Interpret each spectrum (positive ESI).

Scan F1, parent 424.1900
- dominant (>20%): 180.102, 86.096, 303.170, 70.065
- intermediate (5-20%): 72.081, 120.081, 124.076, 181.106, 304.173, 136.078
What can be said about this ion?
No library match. Candidate ion formulas, none certain: C20H30N3O5S+ (score 0.12, explains 76%). Low-mass fragments fit 120.081 C8H10N+, 86.096 C5H12N+, 72.081 C4H10N+, 70.065 C4H8N+. Eluted at 2.8 min.

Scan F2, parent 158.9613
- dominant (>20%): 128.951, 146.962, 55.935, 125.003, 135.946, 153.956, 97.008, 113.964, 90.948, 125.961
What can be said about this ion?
Likely inorganic or metal-containing ion. Confidence 0.80. Eluted at 2.8 min.

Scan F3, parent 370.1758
- dominant (>20%): 120.081 [C8H10N+], 177.102 [C10H13N2O+], 166.086 [C9H12NO2+], 86.096 [C5H12N+]
- intermediate (5-20%): 70.065 [C4H8N+], 247.130 [C13H17N3O2+•], 205.097 [C11H13N2O2+], 72.081 [C4H10N+], 121.084, 178.106
Which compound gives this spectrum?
[M+H]+ of C20H23N3O4; a weak lead is Gly-Phe-Phe, NCC(=O)NC(Cc1ccccc1)C(=O)NC(Cc1ccccc1)C(=O)O or something close to it. Confidence 0.66. Eluted at 2.7 min.
Chance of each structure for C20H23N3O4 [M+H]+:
Gly-Phe-Phe, NCC(=O)NC(Cc1ccccc1)C(=O)NC(Cc1ccccc1)C(=O)O: 66%
Phe-Gly-Phe, NC(Cc1ccccc1)C(=O)NCC(=O)NC(Cc1ccccc1)C(=O)O: 5%
none of these: 29%

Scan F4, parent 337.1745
- dominant (>20%): 164.071 [C9H10NO2+], 182.081 [C9H12NO3+]
- intermediate (5-20%): 165.074, 124.076 [C7H10NO+], 183.085, 136.076 [C8H10NO+], 86.097 [C5H12N+]
- minor (<5%): 70.065, 120.081, 72.081
What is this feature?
Ion C17H25N2O5+, likely [M+H]+ of C17H24N2O5; structure open. A better scan would help confirm this. Confidence 0.78. Eluted at 2.7 min.

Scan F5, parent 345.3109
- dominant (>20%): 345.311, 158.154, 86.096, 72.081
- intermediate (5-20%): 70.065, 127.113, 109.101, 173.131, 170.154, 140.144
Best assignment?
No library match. Candidate ion formulas, none certain: C19H41N2O3+ (score 0.27, explains 77%). Low-mass fragments fit 140.144 C9H18N+, 109.101 C8H13+, 86.096 C5H12N+, 72.081 C4H10N+, 70.065 C4H8N+. Eluted at 2.7 min.

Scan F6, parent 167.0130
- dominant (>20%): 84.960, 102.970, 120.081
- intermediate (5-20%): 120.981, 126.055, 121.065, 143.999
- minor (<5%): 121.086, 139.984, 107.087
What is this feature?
Likely calcium adduct ion: CaC5H7N2O2+. Confidence 0.86. Eluted at 2.7 min.

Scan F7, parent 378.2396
- dominant (>20%): 86.096 [C5H12N+], 185.165 [C10H21N2O+], 72.081 [C4H10N+], 120.081 [C8H10N+], 213.160 [C11H21N2O2+], 219.149 [C13H19N2O+]
- intermediate (5-20%): 70.065 [C4H8N+], 233.165 [C14H21N2O+], 166.086 [C9H12NO2+], 186.168
Which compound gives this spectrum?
[M+H]+ of C20H31N3O4; a weak lead is Val-Ile-Phe, CCC(C)C(NC(=O)C(N)C(C)C)C(=O)NC(Cc1ccccc1)C(=O)O or something close to it. Confidence 0.52. Eluted at 2.7 min.
Chance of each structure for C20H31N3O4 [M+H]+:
Val-Leu-Phe, CC(C)CC(NC(=O)C(N)C(C)C)C(=O)NC(Cc1ccccc1)C(=O)O: 19%
Val-Ile-Phe, CCC(C)C(NC(=O)C(N)C(C)C)C(=O)NC(Cc1ccccc1)C(=O)O: 8%
none of these: 73%

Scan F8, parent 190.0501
- dominant (>20%): 162.055 [C9H8NO2+ (loss of CO)], 190.050 [precursor]
- intermediate (5-20%): 163.058
- minor (<5%): 144.044, 116.049
What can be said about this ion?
Likely Kynurenic acid, O=C(O)c1cc(=O)c2ccccc2[nH]1 (C10H7NO3, [M+H]+). Confidence 0.79. Eluted at 2.8 min.
Chance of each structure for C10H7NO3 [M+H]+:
Kynurenic acid, O=C(O)c1cc(=O)c2ccccc2[nH]1: 79%
8-hydroxy-2-quinolinecarboxylic acid, O=C(O)c1ccc2cccc(O)c2n1: 5%
none of these: 16%

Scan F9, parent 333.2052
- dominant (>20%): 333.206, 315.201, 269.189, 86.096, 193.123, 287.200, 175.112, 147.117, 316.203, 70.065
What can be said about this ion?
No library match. Formula: undetermined. Mass differences fit CH2O2 to 287.200, CH2O2 + H2O to 269.189. Low-mass fragments fit 147.117 C11H15+, 86.096 C5H12N+, 70.065 C4H8N+. Eluted at 2.8 min.

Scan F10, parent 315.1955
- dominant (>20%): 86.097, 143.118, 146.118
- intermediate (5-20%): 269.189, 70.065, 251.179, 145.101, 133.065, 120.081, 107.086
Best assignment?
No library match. Formula: undetermined. Mass differences fit CH2O2 to 269.189, CH2O2 + H2O to 251.179. Low-mass fragments fit 145.101 C11H13+, 120.081 C8H10N+, 107.086 C8H11+, 86.097 C5H12N+, 70.065 C4H8N+. Eluted at 2.7 min.

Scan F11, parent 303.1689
- dominant (>20%): 180.102 [C10H14NO2+], 124.076 [C7H10NO+]
- intermediate (5-20%): 181.105
- minor (<5%): 138.092, 303.167 [precursor], 120.081, 285.122, 263.102, 86.096
Which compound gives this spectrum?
Tentative composition C17H23N2O3+. Confidence 0.53. Eluted at 2.8 min.

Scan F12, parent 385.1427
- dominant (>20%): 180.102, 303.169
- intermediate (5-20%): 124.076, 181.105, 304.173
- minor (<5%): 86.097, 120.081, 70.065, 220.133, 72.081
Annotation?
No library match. Candidate ion formulas, none certain: C17H25N2O6S+ (score 0.31, explains 91%). Eluted at 2.8 min.

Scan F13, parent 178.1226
- dominant (>20%): 178.123 [precursor], 119.049 [C8H7O+ (loss of C3H9N)], 58.066 [C3H8N+]
- intermediate (5-20%): 91.054 [C7H7+ (loss of C4H9NO)], 88.022, 155.977, 120.054
- minor (<5%): 133.103, 105.071, 174.988
Best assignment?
Ion C11H16NO+, likely [M+H]+ of C11H15NO; structure open. A better scan would help confirm this. Confidence 0.90. Eluted at 2.7 min.

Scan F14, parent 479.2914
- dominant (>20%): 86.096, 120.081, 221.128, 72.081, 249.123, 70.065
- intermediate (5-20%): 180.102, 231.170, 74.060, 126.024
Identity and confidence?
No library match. Candidate ion formulas, none certain: C29H39N2O4+ (score 0.13, explains 90%). Low-mass fragments fit 120.081 C8H10N+, 86.096 C5H12N+, 74.060 C3H8NO+, 72.081 C4H10N+, 70.065 C4H8N+. Eluted at 2.8 min.

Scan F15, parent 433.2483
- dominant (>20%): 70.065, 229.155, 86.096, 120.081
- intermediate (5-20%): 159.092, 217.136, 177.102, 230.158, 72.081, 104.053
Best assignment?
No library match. Formula: undetermined. Low-mass fragments fit 159.092 C10H11N2+, 120.081 C8H10N+, 86.096 C5H12N+, 72.081 C4H10N+, 70.065 C4H8N+. Eluted at 2.7 min.

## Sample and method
Organism or sample type: Mus musculus
Instrument: Q-Exactive
Preparation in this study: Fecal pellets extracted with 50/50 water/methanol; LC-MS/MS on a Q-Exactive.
Run details: setting: On counter; time: collection 2; medium: high-fat diet; genotype: LDLR knockout; extract: 50/50 water/methanol; cage: 3; material: feces; latitude and longitude as deposited: 32.84 N, 117.26 W; dose: 8 weeks; treatment: room air control
Study: Mouse Fecal Metabolites
Tags: Mouse, Fecal, Feces
